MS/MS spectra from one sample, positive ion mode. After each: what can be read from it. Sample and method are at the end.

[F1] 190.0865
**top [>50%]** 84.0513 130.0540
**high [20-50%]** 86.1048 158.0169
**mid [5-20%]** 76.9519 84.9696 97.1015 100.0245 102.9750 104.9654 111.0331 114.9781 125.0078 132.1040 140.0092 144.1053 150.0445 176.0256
No confident match or formula. Observed at 0.5 min.

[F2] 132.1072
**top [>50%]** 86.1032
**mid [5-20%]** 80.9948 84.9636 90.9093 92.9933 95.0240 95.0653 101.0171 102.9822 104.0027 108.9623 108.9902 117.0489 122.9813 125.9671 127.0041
Precursor loses CH2O2 to 86.1032. Observed at 2.3 min.

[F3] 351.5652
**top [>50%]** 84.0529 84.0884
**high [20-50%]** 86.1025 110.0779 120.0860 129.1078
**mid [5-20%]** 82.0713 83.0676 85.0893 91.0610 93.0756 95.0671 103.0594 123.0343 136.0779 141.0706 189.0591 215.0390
No annotation. Observed at 2.3 min.

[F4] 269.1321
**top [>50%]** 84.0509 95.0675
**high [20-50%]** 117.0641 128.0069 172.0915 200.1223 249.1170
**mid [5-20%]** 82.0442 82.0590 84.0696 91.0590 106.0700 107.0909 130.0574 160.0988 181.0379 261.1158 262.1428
Unassigned. Observed at 2.5 min.

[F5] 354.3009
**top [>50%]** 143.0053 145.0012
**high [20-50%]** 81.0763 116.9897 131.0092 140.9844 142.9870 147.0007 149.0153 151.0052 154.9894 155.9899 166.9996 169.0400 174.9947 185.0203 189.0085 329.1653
Tentative composition C21H40NO3+. Some main peaks are unassigned, so the spectrum may be mixed. Observed at 4.0 min.

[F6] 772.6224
**top [>50%]** 184.0776 [C12H10NO+]
**high [20-50%]** 86.1035
**mid [5-20%]** 125.0056 185.0805
**low [<5%]** 104.1128 769.5979 772.6213 [precursor]
C44H87NO7P+; most likely C44H86NO7P as [M+H]+. No structure assigned. Class: Glycerophospholipids. This scan alone may not settle the call. Confidence 0.91. Observed at 5.0 min.

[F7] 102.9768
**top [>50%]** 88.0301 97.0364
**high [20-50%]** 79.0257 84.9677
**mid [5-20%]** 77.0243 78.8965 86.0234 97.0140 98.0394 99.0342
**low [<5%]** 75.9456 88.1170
Precursor loses H2O to 84.9677. Observed at 6.4 min.

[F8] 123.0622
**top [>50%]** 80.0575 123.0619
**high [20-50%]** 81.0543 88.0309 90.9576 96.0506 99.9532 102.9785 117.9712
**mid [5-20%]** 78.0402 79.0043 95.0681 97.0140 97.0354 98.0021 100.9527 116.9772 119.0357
Precursor loses CO to 95.0681, HNCO to 80.0575, CH3NO to 78.0402. Observed at 6.6 min.

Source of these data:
Sample origin: Mus musculus
Acquired on: impact
Time: 8 weeks post-infection
Material: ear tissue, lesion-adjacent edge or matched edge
Extract: aqueous (50% methanol)
Treatment: Leishmania major infection
Title: Leishmania major ear infection Apr 2017
